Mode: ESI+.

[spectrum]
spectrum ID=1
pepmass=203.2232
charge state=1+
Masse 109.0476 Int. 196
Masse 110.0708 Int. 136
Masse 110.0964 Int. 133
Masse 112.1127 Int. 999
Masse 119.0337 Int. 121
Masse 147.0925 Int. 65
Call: Ion formula probably C10H27N4+. Some main peaks are unassigned, so the spectrum may be mixed. It comes off at 7.1 min.

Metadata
Study organism: Environmental
Acquired on: Agilent 6545 LC/Q-TOF
Medium: GAM medium
Treatment: Vorinostat
Title: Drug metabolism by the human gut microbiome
